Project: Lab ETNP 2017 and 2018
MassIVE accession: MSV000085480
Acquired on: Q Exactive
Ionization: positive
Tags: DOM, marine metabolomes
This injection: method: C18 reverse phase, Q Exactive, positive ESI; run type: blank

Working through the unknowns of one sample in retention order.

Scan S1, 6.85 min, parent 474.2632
25-100%: 303.1375 [C13H23N2O4S+]. 0-25%: 344.2008 [C16H30N3O3S+], 159.0587 [C6H11N2OS+], 456.2531 [C22H38N3O5S+ loss of H2O], 271.1109 [C12H19N2O3S+], 184.0966 [C9H14NO3+], 142.0861 [C7H12NO2+], 201.0692, 175.0535, 99.0553 [C4H7N2O+].
-> Best ion formula, uncertain: C22H40N3O6S+.

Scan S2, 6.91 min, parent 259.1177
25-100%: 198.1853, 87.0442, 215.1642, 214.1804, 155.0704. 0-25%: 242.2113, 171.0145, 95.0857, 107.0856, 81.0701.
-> Ion formula C12H19O6+; adduct and structure open. Another ion of the same compound would help confirm this. Much of the strong signal is not assigned to this ion.

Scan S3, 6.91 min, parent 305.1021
25-100%: 287.0915 [C16H15O5+ loss of H2O], 217.0498 [C12H9O4+ loss of C4H8O2]. 0-25%: 305.1021 [C16H17O6+ precursor], 217.0703.
-> Likely formula C16H16O6 ([M+H]+, ion C16H17O6+).

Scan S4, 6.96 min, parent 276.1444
25-100%: 155.0704 [C8H11O3+], 97.0649 [C6H9O+], 259.1172 [C12H19O6+ loss of NH3], 87.0443 [C4H7O2+]. 0-25%: 99.9870, 173.0807 [C8H13O4+], 117.9975, 168.9907, 79.0545 [C6H7+], 211.9842.
-> Best ion formula, uncertain: C12H22NO6+. Another ion of the same compound would help confirm this.

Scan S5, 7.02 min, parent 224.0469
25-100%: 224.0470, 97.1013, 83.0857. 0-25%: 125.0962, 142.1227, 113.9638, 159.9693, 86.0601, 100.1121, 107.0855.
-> Fragments with one fitting formula: 107.0855 C8H11+, 86.0601 C4H8NO+.

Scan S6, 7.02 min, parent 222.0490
25-100%: 222.0490 [C8H17BrNO+ precursor], 97.1012 [C7H13+], 83.0857 [C6H11+], 125.0962. 0-25%: 142.1228 [C8H16NO+ loss of HBr], 107.0856 [C8H11+], 100.1121 [C6H14N+], 86.0602 [C4H8NO+], 100.0758 [C5H10NO+], 81.0701 [C6H9+].
-> Tentatively 8-bromooctanamide, NC(=O)CCCCCCCBr (C8H16BrNO, [M+H]+). Class: Fatty Acyls.
Chance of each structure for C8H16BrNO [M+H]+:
  8-bromooctanamide, NC(=O)CCCCCCCBr 0.51
  something else 0.49

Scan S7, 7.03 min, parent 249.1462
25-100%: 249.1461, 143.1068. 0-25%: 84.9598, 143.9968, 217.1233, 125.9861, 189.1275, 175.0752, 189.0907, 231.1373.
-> Fragments with one fitting formula: 143.1068 C8H15O2+.

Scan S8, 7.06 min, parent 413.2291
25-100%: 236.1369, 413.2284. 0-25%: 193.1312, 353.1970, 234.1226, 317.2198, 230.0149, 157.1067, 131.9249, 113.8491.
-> Formula candidates: C21H37N2O2S2+, score 0.10.

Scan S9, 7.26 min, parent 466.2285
25-100%: 155.0703 [C8H11O3+], 87.0442 [C4H7O2+], 173.0808 [C8H13O4+], 259.1178 [C12H19O6+]. 0-25%: 191.0911 [C8H15O5+], 277.1283 [C12H21O7+], 241.1076 [C12H17O5+], 105.0546 [C4H9O3+], 363.1664, 345.1540 [C16H25O8+].
-> Likely CC(O)CC(=O)OC(C)CC(=O)OC(C)CC(=O)OC(C)CC(=O)OC(C)CC(=O)O (C20H32O11, [M+NH4]+). Class: Carboxylic acids and derivatives.
Chance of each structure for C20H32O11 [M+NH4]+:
  CC(O)CC(=O)OC(C)CC(=O)OC(C)CC(=O)OC(C)CC(=O)OC(C)CC(=O)O 0.74
  something else 0.26

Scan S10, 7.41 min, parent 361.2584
25-100%: 275.2007 [C18H27O2+ loss of CH10O4], 121.1013 [C9H13+], 139.1118 [C9H15O+], 107.0855 [C8H11+], 109.0648 [C7H9O+], 95.0855 [C7H11+], 93.0700 [C7H9+], 81.0701 [C6H9+]. 0-25%: 83.0856 [C6H11+], 111.0803 [C7H11O+].
-> A weak lead: FA 18:1;O4 methyl ester, C19H36O6, [M+H]+.

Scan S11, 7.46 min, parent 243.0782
25-100%: 175.0156 [C6H8O4P+ loss of C5H8], 243.0782 [C11H16O4P+ precursor]. 0-25%: 187.0153 [C7H8O4P+ loss of C4H8], 201.0314 [C8H10O4P+ loss of C3H6], 95.0492.
-> Likely formula C11H15O4P ([M+H]+, ion C11H16O4P+). Class: Organic phosphoric acids and derivatives.
Chance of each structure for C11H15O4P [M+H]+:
  CC1(C)COP(=O)(Oc2ccccc2)OC1 0.52
  something else 0.48

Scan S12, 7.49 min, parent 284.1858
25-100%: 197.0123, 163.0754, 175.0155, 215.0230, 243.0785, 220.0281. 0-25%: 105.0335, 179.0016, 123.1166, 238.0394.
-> Likely formula C15H22O4 ([M+NH4]+, ion C15H26NO4+). Much of the strong signal is not assigned to this ion.

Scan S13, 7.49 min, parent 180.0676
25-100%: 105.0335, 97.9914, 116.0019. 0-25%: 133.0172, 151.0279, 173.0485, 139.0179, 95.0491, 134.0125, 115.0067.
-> Reads as calcium adduct ion (CaC6H15NONa+).

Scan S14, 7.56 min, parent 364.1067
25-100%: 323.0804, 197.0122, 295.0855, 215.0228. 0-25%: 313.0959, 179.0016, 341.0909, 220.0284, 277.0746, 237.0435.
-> Likely metal adduct ion.

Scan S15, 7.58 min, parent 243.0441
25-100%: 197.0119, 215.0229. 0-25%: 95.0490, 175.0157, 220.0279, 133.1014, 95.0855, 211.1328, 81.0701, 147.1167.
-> Fragments with one fitting formula: 95.0855 C7H11+, 95.0490 C6H7O+, 81.0701 C6H9+.
